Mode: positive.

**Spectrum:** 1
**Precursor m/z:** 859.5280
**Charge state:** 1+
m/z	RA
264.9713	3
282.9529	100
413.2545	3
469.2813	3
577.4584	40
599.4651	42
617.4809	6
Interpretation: Tentative composition C43H81NaO13P+. A better scan would help confirm this. It comes off at 16.9 min.

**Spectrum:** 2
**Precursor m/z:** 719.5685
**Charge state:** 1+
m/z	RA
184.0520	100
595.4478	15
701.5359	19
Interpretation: C39H80N2O7P+; most likely C39H79N2O7P as [M+H]+. No structure assigned. A better scan would help confirm this. It comes off at 17.4 min.

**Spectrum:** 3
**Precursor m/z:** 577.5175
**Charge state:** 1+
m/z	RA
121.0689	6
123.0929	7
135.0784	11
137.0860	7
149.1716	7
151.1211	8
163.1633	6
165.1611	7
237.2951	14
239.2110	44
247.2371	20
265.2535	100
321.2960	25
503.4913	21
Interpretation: Tentative composition C37H69O4+. It comes off at 16.7 min.

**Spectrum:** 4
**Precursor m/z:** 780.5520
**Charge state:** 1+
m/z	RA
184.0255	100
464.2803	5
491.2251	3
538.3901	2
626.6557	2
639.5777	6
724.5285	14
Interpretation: Tentative composition C44H79NO8P+. A better scan would help confirm this. It comes off at 16.1 min.

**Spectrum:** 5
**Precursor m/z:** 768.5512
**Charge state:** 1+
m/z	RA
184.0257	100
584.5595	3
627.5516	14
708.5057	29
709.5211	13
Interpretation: Tentative composition C43H79NO8P+. A better scan would help confirm this. It comes off at 17.7 min.

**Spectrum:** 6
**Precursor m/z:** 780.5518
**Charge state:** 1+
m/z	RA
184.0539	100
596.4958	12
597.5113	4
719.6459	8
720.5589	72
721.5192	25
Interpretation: Tentative composition C44H79NO8P+. A better scan would help confirm this. It comes off at 16.9 min.

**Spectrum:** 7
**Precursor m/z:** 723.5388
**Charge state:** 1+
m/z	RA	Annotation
146.9816	13	C2H5NaO4P+
500.4828	3
518.4926	3
540.4745	100
664.4668	31	C36H68NNaO6P+ loss of C3H9N
723.5414	2	C39H77N2NaO6P+ (precursor)
Interpretation: A weak lead: SM 34:2;O2, C39H77N2O6P, [M+Na]+. It comes off at 16.3 min.

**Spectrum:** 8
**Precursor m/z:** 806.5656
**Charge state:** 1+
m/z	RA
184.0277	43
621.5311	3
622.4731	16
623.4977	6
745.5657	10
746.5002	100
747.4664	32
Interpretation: Tentative composition C44H82NNaO8P+. Some main peaks are unassigned, so the spectrum may be mixed. It comes off at 17.5 min.

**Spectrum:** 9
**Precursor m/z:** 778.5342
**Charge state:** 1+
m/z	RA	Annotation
146.9816	60	C2H5NaO4P+
184.0731	13
313.2733	4	C19H37O3+
441.2377	2
463.2216	5	C23H37NaO6P+
573.4871	28	C37H65O4+
595.4692	100
719.4611	21	C39H69NaO8P+ loss of C3H9N
778.5351	6	C42H78NNaO8P+ (precursor)
Interpretation: Tentative composition C42H78NNaO8P+. It comes off at 17.8 min.

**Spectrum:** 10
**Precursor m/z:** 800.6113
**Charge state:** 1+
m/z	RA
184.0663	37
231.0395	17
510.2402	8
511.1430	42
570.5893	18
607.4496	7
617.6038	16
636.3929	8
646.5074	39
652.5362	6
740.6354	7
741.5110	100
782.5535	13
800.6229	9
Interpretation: Tentative composition C45H87NO8P+. A better scan would help confirm this. Some main peaks are unassigned, so the spectrum may be mixed. It comes off at 16.1 min.

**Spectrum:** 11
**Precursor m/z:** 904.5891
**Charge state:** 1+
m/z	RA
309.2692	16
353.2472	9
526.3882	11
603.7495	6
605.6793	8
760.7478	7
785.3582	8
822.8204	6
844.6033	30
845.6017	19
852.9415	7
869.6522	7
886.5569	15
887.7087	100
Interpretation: Tentative composition C47H87NO13P+. It comes off at 17.0 min.

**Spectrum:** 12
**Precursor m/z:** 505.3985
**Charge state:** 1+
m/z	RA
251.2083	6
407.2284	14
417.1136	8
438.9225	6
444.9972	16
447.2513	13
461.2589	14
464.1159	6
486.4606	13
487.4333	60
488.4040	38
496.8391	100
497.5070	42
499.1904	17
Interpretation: Tentative composition C30H53N2O4+. A better scan would help confirm this. Some main peaks are unassigned, so the spectrum may be mixed. It comes off at 16.4 min.

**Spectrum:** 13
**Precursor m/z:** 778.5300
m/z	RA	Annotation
146.9816	58	C2H5NaO4P+
184.0733	3
465.2371	4
573.4873	31	C37H65O4+
595.4695	100
719.4613	46	C39H69NaO8P+ loss of C3H9N
778.5353	24	C42H78NNaO8P+ (precursor)
Interpretation: Tentative composition C42H78NNaO8P+. Likely class: Glycerophospholipids. It comes off at 17.0 min.

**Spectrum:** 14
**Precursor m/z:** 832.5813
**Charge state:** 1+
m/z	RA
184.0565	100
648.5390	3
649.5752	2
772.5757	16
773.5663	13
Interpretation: Tentative composition C48H83NO8P+. A better scan would help confirm this. It comes off at 18.7 min.

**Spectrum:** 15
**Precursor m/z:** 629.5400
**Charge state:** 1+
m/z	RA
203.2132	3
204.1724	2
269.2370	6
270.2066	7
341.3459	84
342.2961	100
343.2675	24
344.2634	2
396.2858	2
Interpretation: Tentative composition C41H71O4+. The selected precursor is its M+2 isotope peak. It comes off at 17.1 min.

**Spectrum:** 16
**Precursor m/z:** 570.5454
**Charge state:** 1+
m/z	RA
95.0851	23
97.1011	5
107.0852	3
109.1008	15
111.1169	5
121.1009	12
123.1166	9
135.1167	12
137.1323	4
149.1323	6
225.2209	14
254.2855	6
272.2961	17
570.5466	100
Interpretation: Fragments with one fitting formula: 149.1323 C11H17+, 137.1323 C10H17+, 135.1167 C10H15+, 123.1166 C9H15+, 121.1009 C9H13+, 111.1169 C8H15+, 109.1008 C8H13+, 107.0852 C8H11+, 97.1011 C7H13+, 95.0851 C7H11+. No confident formula. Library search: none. It comes off at 16.0 min.

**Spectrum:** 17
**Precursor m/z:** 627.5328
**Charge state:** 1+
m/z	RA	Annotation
91.0538	20	C7H7+
93.0694	12	C7H9+
95.0851	31	C7H11+
97.1008	10	C7H13+
105.0696	17	C8H9+
109.1008	20	C8H13+
119.0853	24	C9H11+
121.1009	10	C9H13+
123.1166	10	C9H15+
133.1010	18	C10H13+
203.1792	21	C15H23+
341.3044	100	C21H41O3+
395.3146	11	C24H43O4+
627.5336	39	C41H71O4+ (precursor)
Interpretation: Tentative composition C41H71O4+. It comes off at 17.1 min.

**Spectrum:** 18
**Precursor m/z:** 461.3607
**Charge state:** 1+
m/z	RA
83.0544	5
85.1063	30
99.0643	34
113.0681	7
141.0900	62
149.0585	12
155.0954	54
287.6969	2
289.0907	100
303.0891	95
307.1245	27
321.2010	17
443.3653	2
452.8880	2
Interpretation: Tentative composition C29H49O4+. A better scan would help confirm this. Some main peaks are unassigned, so the spectrum may be mixed. It comes off at 16.9 min.

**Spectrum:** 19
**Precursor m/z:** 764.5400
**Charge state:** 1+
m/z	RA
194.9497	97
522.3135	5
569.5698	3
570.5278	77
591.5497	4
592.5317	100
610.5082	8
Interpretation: Tentative composition C40H79NO10P+. It comes off at 16.0 min.

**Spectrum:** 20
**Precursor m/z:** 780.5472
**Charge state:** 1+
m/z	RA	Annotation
146.9815	100	C2H5NaO4P+
161.2064	2
183.9363	2
184.0729	17
276.9645	2
441.2397	2
465.2384	5	C23H39NaO6P+
481.3870	2
575.5030	47	C37H67O4+
597.4845	81
721.4775	19	C39H71NaO8P+ loss of C3H9N
780.5544	7	C42H80NNaO8P+ (precursor)
Interpretation: C42H80NNaO8P+; most likely C42H80NO8P as [M+Na]+. No structure assigned. It comes off at 19.0 min.

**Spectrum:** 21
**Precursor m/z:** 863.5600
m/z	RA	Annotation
478.4461	3
479.4276	3
524.2955	4
525.3208	5
579.4360	11	C31H64O7P+
583.3115	10
603.5537	100	C36H75O6+
607.4459	5	C36H64O5P+
778.5425	23
803.5377	17
804.5249	3
805.5353	3
807.4377	6
845.6898	6
Interpretation: C45H84O13P+; most likely C45H83O13P as [M+H]+. No structure assigned. A better scan would help confirm this. It comes off at 17.3 min.

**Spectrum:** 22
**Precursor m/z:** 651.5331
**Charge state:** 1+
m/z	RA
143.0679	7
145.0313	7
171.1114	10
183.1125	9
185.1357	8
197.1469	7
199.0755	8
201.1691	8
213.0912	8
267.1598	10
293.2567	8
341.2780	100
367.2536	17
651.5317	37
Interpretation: Tentative composition C43H71O4+. A better scan would help confirm this. Some main peaks are unassigned, so the spectrum may be mixed. It comes off at 16.7 min.

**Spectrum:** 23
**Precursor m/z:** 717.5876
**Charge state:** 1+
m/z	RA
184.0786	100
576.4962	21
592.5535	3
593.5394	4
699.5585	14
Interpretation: Composition C40H82N2O6P+; not identified further. Some main peaks are unassigned, so the spectrum may be mixed. It comes off at 19.2 min.

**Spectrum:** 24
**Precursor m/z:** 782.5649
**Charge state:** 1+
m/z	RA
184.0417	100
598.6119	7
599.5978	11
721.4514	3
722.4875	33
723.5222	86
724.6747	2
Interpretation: Tentative composition C44H81NO8P+. A better scan would help confirm this. It comes off at 18.9 min.

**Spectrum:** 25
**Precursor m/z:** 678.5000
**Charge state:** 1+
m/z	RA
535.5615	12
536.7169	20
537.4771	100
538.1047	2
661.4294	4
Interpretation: Likely inorganic or metal-containing ion. A better scan would help confirm this. It comes off at 18.0 min.

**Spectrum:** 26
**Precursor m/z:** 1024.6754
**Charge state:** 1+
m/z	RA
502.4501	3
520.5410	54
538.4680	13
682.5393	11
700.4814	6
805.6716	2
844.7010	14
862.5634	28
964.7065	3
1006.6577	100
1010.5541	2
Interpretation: Tentative composition C52H98NO18+. A better scan would help confirm this. It comes off at 17.6 min.

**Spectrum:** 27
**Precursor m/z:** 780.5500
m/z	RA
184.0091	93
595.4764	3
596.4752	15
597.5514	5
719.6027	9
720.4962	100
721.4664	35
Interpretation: Tentative composition C44H79NO8P+. A better scan would help confirm this. It comes off at 17.6 min.

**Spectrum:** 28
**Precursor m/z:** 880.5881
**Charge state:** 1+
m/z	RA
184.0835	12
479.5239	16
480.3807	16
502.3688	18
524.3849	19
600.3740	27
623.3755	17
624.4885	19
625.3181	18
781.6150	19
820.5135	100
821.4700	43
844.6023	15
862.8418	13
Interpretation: Tentative composition C45H87NO13P+. A better scan would help confirm this. It comes off at 17.3 min.

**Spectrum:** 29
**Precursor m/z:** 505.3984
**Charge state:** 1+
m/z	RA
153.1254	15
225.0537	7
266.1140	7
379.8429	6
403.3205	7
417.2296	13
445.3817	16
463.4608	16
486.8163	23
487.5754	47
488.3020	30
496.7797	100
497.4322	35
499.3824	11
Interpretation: Tentative composition C30H53N2O4+. A better scan would help confirm this. Some main peaks are unassigned, so the spectrum may be mixed. It comes off at 16.0 min.

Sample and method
Mass spectrometer: LTQ Velos ETD
Sample: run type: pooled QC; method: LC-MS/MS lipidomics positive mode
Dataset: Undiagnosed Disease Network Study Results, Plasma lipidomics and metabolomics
